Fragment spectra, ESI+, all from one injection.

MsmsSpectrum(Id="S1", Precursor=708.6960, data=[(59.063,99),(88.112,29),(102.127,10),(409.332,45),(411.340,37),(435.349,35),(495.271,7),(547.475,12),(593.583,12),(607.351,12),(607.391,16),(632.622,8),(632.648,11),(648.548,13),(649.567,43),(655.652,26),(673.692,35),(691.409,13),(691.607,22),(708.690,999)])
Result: Low-mass fragments fit 102.127 C6H16N+, 88.112 C5H14N+. Formula: undetermined. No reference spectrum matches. Retention time: 537 s.

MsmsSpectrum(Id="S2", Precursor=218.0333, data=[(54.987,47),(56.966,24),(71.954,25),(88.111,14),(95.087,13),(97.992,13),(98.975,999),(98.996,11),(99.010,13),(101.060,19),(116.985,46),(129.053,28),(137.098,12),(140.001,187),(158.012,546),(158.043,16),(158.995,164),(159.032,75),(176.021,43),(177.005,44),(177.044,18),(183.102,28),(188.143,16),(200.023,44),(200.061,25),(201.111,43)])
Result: Reads as calcium adduct ion (CaC6H12NO5+). Retention time: 539 s.

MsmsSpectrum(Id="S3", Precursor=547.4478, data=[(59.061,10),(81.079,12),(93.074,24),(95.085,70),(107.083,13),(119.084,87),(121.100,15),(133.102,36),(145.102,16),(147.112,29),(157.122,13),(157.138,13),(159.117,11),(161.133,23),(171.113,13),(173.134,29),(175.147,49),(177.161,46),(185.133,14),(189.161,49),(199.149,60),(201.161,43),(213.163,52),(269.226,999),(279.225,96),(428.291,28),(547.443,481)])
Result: Likely VAE 16:0, CCCCCCCCCCCCCCCC(=O)OCC=C(C)C=CC=C(C)C=CC1=C(C)CCCC1(C)C or a close isomer (C36H60O2, [M+Na]+). Retention time: 541 s.
Assigned peaks: 95.085 C7H11+ | 119.084 C9H11+ | 175.147 C13H19+ | 199.149 C15H19+ | 213.163 C16H21+ | 269.226 C20H29+ | 547.443 C36H60NaO2+ (precursor)
Chance of each structure for C36H60O2 [M+Na]+: VAE 16:0, CCCCCCCCCCCCCCCC(=O)OCC=C(C)C=CC=C(C)C=CC1=C(C)CCCC1(C)C 0.78 | CCCCCCCCCCCCCCC(CC=C(C)C=CC=C(C)C=CC1=C(C)CCCC1(C)C)C(=O)O 0.04 | none of these 0.18

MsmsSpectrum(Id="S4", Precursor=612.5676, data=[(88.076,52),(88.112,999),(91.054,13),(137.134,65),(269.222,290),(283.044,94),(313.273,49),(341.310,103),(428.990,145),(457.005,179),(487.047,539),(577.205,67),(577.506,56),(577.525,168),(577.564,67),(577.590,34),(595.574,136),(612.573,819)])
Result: Low-mass fragments fit 88.112 C5H14N+, 88.076 C4H10NO+. Formula: undetermined. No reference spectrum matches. Retention time: 542 s.

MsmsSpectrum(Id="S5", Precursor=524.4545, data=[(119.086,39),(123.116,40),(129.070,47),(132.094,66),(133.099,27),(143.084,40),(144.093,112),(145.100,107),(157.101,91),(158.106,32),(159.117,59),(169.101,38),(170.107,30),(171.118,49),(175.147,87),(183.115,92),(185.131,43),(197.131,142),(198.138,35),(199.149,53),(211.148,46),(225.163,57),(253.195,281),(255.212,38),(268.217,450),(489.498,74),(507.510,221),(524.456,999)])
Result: Low-mass fragments fit 169.101 C13H13+, 159.117 C12H15+, 157.101 C12H13+, 145.100 C11H13+, 129.070 C10H9+, 123.116 C9H15+, 119.086 C9H11+. Formula: undetermined. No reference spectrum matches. Retention time: 544 s.

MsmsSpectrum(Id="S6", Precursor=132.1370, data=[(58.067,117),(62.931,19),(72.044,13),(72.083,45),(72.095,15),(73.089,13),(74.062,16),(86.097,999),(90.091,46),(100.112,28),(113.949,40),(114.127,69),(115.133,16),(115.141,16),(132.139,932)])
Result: Best ion formula, uncertain: C7H18NO+. A better scan would help confirm this. Retention time: 570 s.

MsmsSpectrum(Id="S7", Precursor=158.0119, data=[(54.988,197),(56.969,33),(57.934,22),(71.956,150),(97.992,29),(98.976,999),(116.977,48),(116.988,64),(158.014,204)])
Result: Reads as inorganic or metal-containing ion. Retention time: 577 s.

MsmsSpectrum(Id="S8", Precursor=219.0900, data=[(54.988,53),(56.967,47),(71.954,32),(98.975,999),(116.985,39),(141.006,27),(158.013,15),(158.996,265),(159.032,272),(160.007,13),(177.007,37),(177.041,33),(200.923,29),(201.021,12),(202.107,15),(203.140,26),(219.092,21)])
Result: Reads as metal adduct ion. Retention time: 581 s.

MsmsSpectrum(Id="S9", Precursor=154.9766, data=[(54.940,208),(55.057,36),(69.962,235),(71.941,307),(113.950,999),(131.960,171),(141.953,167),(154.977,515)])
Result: Reads as inorganic or metal-containing ion. Retention time: 608 s.

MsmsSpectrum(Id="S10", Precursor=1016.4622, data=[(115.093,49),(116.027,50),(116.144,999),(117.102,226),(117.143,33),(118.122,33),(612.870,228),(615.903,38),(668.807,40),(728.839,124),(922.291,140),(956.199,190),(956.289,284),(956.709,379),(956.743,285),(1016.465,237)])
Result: Low-mass fragments fit 117.102 C5H13N2O+, 116.144 C7H18N+. Formula: undetermined. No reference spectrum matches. Retention time: 627 s.

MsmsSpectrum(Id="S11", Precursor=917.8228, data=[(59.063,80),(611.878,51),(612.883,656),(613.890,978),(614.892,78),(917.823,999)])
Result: The ion is C57H109N2O6+. This ion alone may not settle the call. Retention time: 638 s.

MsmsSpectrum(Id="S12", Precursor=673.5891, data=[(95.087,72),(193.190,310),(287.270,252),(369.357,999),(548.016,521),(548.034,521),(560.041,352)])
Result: Best ion formula, uncertain: C47H77O2+. Retention time: 639 s.

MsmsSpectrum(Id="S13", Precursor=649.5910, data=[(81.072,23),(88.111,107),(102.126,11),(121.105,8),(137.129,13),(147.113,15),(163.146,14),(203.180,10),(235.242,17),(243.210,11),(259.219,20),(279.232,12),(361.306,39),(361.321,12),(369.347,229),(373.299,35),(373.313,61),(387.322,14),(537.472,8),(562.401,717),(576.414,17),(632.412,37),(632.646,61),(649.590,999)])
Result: The ion is C45H77O2+. A better scan would help confirm this. Retention time: 645 s.

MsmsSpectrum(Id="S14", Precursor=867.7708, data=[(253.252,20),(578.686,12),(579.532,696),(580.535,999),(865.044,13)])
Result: Best ion formula, uncertain: C55H104NaO5+. This ion alone may not settle the call. Retention time: 659 s.

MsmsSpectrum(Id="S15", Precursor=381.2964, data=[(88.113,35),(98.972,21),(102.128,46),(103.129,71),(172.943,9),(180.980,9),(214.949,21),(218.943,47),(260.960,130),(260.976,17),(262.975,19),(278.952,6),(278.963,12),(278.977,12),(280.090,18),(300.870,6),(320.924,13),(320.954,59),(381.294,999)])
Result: Low-mass fragments fit 102.128 C6H16N+, 88.113 C5H14N+. Formula: undetermined. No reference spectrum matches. Retention time: 685 s.

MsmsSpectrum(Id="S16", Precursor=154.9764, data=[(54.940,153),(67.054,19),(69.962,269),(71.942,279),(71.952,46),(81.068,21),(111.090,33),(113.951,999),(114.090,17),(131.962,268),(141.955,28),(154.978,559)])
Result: Reads as inorganic or metal-containing ion. Retention time: 703 s.

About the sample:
Organism or sample type: Homo sapiens
Clinical group: control
Material: subretinal fluid
Study: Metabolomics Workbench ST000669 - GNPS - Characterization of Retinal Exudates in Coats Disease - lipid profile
Keywords: Metabolomics Workbench, ST000669, MS analysis
